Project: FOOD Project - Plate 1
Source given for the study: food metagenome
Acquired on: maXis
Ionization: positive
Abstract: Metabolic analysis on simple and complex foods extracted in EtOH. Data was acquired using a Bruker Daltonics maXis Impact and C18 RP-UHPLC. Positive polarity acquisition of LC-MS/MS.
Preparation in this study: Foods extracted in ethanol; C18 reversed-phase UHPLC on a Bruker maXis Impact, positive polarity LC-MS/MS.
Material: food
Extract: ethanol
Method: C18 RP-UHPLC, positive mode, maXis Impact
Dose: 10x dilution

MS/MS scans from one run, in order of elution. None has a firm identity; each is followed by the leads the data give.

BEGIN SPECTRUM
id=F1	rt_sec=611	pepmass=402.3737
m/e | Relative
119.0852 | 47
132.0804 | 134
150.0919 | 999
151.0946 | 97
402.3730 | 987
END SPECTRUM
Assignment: Likely formula C27H47NO ([M+H]+, ion C27H48NO+). A better scan would help confirm this. Confidence 0.72.
Peaks: 119.0852: C9H11+ | 132.0804: C9H10N+ | 150.0919: C9H12NO+ | 402.3730: precursor
Possible structures for C27H47NO [M+H]+ (probability): N-octadecyl-3-phenylpropanamide, CCCCCCCCCCCCCCCCCCNC(=O)CCc1ccccc1: 0.13 | CCCCCCCCCCCCCCCCCCNC(=O)c1ccc(CC)cc1 (in silico): 0.08 | other: 0.79

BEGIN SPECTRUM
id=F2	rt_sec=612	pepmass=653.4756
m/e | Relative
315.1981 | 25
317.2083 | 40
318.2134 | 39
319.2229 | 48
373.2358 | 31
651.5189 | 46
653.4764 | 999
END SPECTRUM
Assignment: Tentative composition C39H66NaO6+. A better scan would help confirm this.

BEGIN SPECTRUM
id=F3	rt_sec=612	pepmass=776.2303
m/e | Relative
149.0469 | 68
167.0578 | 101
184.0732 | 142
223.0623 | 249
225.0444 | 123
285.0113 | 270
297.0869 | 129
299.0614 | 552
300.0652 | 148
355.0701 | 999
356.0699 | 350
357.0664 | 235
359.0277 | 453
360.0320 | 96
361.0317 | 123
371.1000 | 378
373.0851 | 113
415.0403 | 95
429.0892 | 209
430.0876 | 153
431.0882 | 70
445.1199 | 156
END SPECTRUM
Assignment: Reads as siloxane background ion. Confidence 0.95.

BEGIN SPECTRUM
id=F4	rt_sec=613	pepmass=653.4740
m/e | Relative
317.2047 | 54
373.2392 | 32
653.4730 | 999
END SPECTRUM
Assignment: Tentative composition C39H66NaO6+. A better scan would help confirm this.

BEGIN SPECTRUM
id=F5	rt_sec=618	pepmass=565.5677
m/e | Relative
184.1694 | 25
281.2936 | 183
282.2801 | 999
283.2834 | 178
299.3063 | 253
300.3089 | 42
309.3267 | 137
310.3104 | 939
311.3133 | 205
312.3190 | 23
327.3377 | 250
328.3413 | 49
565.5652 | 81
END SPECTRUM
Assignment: Ion formula C36H73N2O2+; adduct and structure open.

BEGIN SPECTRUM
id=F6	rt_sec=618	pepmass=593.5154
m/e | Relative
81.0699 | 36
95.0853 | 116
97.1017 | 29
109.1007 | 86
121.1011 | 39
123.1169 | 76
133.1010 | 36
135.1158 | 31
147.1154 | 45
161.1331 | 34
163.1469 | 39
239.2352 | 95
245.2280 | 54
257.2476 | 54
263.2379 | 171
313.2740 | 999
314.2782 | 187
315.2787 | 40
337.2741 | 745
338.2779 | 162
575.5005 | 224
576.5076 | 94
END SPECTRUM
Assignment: Tentative composition C37H69O5+.
Peaks: 95.0853: C7H11+ | 109.1007: C8H13+ | 123.1169: C9H15+ | 257.2476: C16H33O2+ | 313.2740: C19H37O3+ | 337.2741: C21H37O3+

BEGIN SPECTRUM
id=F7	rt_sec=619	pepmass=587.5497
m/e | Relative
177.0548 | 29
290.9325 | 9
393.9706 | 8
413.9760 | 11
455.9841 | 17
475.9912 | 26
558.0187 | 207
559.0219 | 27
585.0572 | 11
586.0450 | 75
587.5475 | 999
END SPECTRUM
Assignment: Ion formula C36H72N2NaO2+; adduct and structure open. Another ion of the same compound would help confirm this.

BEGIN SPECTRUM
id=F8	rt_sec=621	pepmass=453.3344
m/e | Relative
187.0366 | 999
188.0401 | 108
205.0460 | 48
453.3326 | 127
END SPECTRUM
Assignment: Tentative composition C28H46NaO3+. Confidence 0.58.
Peaks: 187.0366: C9H8NaO3+ | 453.3326: precursor
Possible structures for C28H46O3 [M+Na]+ (probability): Cc1c(O)cc2c(c1C=O)OC(C)(CCCC(C)CCCC(C)CCCC(C)C)CC2: 0.11 | Cc1cc(O)c(C=O)c2c1OC(C)(CCCC(C)CCCC(C)CCCC(C)C)CC2: 0.10 | CC(=O)c1c(O)ccc2c1OC(C)(CCCC(C)CCCC(C)CCCC(C)C)CC2: 0.06 | CC(=O)c1cc2c(cc1O)OC(C)(CCCC(C)CCCC(C)CCCC(C)C)CC2: 0.04 | other: 0.69

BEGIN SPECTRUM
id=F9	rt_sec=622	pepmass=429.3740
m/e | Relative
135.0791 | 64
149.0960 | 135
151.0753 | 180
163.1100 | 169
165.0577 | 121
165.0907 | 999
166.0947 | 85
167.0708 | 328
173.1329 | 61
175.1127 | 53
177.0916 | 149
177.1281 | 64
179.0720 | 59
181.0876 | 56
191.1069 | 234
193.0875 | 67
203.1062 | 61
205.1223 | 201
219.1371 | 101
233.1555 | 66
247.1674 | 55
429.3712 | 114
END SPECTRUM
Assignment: Tentative composition C29H49O2+. Confidence 0.58.
Peaks: 149.0960: C10H13O+ | 151.0753: C9H11O2+ | 165.0907: C10H13O2+ | 173.1329: C13H17+ | 177.0916: C11H13O2+ | 177.1281: C12H17O+ | 191.1069: C12H15O2+ | 203.1062: C13H15O2+ | 205.1223: C13H17O2+ | 219.1371: C14H19O2+ | 429.3712: precursor
Possible structures (probability): Cc1c(C)c2c(c(C)c1O)C=CC(C)(CCCC(C)CCCC(C)CCCC(C)C)O2 as [M+H]+: 0.30 | Tocopherylquinone, CC1=C(C)C(=O)C(CCC(C)(O)CCCC(C)CCCC(C)CCCC(C)C)=C(C)C1=O as [M+H-H2O]+: 0.07 | other: 0.63

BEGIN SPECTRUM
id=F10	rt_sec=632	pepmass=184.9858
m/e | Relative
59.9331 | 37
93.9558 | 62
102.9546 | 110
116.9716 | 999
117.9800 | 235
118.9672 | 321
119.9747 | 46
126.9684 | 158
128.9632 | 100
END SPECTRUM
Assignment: Reads as inorganic or metal-containing ion. Confidence 0.80.

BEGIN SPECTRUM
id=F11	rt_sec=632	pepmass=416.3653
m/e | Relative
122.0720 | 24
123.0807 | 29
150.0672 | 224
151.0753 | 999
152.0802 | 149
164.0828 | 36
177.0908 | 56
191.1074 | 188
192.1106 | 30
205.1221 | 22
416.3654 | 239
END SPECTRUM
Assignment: Low-mass fragments fit 151.0753 C9H11O2+. Candidate ion formulas, none certain: C24H51NO2P+, score 0.09. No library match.

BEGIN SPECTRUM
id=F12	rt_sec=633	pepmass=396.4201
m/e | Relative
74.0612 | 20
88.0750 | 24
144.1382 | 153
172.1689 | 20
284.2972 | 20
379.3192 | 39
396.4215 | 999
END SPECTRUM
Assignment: Tentative composition C26H54NO+. Confidence 0.85.
Peaks: 88.0750: C4H10NO+ | 144.1382: C8H18NO+ | 172.1689: C10H22NO+ | 396.4215: precursor
Possible structures for C26H53NO [M+H]+ (probability): N-octadecyloctanamide, CCCCCCCCCCCCCCCCCCNC(=O)CCCCCCC: 0.18 | CCCCCCCCCCCCCCCCCCNC(=O)C(CCC)CCC (in silico): 0.03 | other: 0.79

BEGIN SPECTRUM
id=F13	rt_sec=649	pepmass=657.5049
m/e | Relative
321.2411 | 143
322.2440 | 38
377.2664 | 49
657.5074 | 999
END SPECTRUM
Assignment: Tentative composition C39H70NaO6+.
Peaks: 321.2411: C20H33O3+ | 377.2664: C21H38NaO4+ | 657.5074: precursor

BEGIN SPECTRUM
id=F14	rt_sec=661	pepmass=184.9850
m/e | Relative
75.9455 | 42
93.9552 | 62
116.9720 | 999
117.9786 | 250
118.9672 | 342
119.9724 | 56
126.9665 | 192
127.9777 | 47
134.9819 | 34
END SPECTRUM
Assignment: Reads as inorganic or metal-containing ion. Confidence 0.80.

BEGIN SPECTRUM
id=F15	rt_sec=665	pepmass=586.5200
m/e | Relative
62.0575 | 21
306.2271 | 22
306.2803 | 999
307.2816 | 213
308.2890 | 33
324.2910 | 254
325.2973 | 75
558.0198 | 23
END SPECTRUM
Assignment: Ion formula C38H68NO3+; adduct and structure open.
